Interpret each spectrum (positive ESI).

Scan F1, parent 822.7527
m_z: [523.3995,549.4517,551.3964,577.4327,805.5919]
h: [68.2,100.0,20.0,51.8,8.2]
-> Ion formula probably C51H100NO6+. Much of the strong signal is not assigned to this ion. tR 27.6 min.

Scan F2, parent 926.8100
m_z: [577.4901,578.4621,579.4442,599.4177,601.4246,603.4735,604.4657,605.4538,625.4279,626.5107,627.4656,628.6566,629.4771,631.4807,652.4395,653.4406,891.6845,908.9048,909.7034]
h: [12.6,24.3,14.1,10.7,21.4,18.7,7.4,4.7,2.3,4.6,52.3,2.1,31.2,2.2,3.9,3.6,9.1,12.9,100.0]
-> Ion formula probably C59H106NO6+. The selected precursor is its M+2 isotope peak. tR 27.7 min.

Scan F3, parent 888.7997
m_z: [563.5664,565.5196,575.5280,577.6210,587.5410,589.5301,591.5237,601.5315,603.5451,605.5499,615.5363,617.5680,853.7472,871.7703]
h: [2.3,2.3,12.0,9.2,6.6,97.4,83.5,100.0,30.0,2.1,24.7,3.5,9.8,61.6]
annotation: [null,null,"C37H69NO3+•",null,"C39H71O3+",null,"C37H69NO4+•",null,null,null,"C40H71O4+",null,null,null]
-> The ion is C56H106NO6+. A better scan would help confirm this. tR 28.0 min.

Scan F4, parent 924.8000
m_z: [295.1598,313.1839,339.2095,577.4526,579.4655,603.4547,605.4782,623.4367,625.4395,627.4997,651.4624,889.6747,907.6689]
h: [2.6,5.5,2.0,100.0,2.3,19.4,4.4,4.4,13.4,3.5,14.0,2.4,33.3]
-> The ion is C59H106NO6+. A better scan would help confirm this. Much of the strong signal is not assigned to this ion. tR 27.7 min.

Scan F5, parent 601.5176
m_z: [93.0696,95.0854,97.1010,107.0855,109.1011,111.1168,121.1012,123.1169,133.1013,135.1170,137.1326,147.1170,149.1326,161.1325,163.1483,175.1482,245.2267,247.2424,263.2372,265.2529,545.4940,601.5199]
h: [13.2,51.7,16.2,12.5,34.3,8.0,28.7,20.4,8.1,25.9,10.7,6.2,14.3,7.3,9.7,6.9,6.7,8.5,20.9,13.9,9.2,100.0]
annotation: ["C7H9+","C7H11+","C7H13+","C8H11+","C8H13+","C8H15+","C9H13+","C9H15+","C10H13+","C10H15+","C10H17+","C11H15+","C11H17+","C12H17+","C12H19+","C13H19+","C18H29+","C18H31+","C18H31O+","C18H33O+","C36H65O3+ (C3H4O lost)","precursor"]
-> Ion formula probably C39H69O4+. tR 27.6 min.

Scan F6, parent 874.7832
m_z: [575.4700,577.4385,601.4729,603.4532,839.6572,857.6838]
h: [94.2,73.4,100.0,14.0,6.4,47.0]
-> Ion formula probably C55H104NO6+. A better scan would help confirm this. tR 27.6 min.

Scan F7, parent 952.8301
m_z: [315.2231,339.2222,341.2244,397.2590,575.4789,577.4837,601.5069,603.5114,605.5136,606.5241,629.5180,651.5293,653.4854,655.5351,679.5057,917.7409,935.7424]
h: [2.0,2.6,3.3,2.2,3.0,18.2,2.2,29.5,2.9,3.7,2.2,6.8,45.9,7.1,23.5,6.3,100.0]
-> Ion formula probably C61H110NO6+. Much of the strong signal is not assigned to this ion. tR 27.9 min.

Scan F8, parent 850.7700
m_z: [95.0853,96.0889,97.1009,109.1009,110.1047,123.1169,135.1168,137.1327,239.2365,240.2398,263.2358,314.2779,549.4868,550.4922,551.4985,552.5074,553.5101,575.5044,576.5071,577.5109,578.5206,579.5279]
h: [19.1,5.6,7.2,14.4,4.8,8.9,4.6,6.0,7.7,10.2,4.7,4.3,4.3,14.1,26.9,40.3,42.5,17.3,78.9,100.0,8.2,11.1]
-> Low-mass fragments fit 137.1327 C10H17+, 123.1169 C9H15+, 109.1009 C8H13+, 97.1009 C7H13+, 95.0853 C7H11+. No confident formula. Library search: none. tR 27.7 min.

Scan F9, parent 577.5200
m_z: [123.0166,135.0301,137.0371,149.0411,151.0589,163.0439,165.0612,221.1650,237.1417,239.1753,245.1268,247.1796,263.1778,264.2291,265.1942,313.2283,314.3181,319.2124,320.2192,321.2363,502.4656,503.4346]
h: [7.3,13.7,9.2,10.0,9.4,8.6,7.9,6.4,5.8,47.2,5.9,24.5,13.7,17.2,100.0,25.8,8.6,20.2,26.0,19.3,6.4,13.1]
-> The ion is C37H69O4+. A better scan would help confirm this. tR 27.7 min.

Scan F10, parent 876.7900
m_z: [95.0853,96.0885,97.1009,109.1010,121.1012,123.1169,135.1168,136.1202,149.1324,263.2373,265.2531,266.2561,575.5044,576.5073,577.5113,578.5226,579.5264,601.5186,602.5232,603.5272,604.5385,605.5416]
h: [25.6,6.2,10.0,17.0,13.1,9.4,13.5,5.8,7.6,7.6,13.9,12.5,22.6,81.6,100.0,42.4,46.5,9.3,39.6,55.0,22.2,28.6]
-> Ion formula probably C55H104NO6+. The selected precursor is its M+2 isotope peak. tR 27.6 min.

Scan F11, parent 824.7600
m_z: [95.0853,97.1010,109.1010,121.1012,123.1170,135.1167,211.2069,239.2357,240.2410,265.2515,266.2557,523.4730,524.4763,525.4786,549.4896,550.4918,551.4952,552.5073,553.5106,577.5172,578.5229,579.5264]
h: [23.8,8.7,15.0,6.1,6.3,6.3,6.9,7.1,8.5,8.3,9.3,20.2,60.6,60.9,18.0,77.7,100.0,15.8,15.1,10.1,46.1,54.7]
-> Ion formula probably C51H100NO6+. The selected precursor is its M+2 isotope peak. tR 27.6 min.

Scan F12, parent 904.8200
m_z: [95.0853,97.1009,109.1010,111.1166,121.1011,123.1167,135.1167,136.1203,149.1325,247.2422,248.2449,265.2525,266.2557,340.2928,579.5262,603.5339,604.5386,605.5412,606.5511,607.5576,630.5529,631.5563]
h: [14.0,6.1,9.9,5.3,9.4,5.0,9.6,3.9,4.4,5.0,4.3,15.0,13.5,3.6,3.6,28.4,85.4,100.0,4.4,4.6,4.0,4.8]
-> The ion is C57H108NO6+. The selected precursor is its M+2 isotope peak. tR 28.1 min.

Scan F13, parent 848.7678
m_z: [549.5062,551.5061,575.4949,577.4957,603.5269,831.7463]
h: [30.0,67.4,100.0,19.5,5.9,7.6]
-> The ion is C53H102NO6+. tR 27.7 min.

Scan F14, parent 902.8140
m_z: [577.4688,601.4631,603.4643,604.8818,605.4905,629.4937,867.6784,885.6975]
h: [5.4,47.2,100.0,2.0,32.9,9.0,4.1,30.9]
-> Ion formula probably C57H108NO6+. Much of the strong signal is not assigned to this ion. tR 28.2 min.

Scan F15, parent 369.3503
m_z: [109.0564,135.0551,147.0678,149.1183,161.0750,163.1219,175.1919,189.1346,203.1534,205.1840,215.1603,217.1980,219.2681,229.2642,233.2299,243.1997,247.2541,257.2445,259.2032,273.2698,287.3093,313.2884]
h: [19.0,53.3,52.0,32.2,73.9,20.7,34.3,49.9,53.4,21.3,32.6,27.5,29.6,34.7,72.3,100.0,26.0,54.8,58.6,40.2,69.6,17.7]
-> Ion formula probably C27H45+. A better scan would help confirm this. Much of the strong signal is not assigned to this ion. tR 27.9 min.

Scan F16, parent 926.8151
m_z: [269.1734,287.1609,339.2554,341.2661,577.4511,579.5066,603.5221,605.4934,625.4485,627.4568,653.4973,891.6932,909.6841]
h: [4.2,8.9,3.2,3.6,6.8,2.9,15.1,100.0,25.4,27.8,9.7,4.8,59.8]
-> The ion is C59H108NO6+. A better scan would help confirm this. Much of the strong signal is not assigned to this ion. tR 28.0 min.

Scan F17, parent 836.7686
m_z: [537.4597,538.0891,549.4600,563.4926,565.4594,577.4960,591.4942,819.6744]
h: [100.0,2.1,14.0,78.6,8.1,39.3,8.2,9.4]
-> The ion is C52H102NO6+. A better scan would help confirm this. Much of the strong signal is not assigned to this ion. tR 27.8 min.

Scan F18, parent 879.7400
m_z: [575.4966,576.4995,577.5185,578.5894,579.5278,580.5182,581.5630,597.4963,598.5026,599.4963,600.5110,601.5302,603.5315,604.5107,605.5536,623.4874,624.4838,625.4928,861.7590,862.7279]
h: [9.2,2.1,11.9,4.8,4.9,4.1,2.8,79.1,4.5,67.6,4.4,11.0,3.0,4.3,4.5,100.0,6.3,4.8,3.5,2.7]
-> The ion is C55H100NaO6+. A better scan would help confirm this. tR 27.7 min.

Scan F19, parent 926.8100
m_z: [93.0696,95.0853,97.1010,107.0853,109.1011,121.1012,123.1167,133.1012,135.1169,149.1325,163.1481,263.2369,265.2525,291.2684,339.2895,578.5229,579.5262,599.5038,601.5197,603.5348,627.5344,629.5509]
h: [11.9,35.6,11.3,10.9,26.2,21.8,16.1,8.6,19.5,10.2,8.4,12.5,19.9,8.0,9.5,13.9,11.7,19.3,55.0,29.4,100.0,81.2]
annotation: ["C7H9+","C7H11+","C7H13+","C8H11+","C8H13+","C9H13+","C9H15+","C10H13+","C10H15+","C11H17+","C12H19+","C18H31O+","C18H33O+","C20H35O+","C21H39O3+",null,null,"C39H67O4+","C39H69O4+","C39H71O4+","C41H71O4+","C41H73O4+"]
-> Ion formula probably C59H108NO6+. tR 27.7 min.

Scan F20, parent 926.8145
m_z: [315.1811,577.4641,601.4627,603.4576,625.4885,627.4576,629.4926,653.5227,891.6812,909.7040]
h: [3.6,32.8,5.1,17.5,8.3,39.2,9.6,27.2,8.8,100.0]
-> Ion formula probably C59H108NO6+. Much of the strong signal is not assigned to this ion. tR 27.8 min.

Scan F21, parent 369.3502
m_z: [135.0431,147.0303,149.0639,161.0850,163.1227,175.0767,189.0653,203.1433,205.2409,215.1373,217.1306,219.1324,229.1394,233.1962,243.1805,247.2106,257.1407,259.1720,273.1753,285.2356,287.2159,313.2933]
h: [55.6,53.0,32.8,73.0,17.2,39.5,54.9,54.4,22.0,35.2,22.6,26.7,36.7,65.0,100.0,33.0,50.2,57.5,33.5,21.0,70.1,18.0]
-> The ion is C27H45+. A better scan would help confirm this. Much of the strong signal is not assigned to this ion. tR 28.0 min.

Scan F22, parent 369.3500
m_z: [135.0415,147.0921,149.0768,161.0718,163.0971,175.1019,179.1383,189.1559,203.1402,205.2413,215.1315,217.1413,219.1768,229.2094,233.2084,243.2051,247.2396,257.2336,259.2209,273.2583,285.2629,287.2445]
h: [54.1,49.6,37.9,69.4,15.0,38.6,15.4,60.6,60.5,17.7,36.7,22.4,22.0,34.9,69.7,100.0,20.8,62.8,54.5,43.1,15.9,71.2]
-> Ion formula probably C27H45+. A better scan would help confirm this. Much of the strong signal is not assigned to this ion. tR 28.2 min.

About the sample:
Source: Homo sapiens
Mass spectrometer: LTQ Velos ETD
Sample metadata: material: blood plasma; method: LC-MS/MS lipidomics positive mode; clinical group: undiagnosed disease network participant (proband or relative)
Title: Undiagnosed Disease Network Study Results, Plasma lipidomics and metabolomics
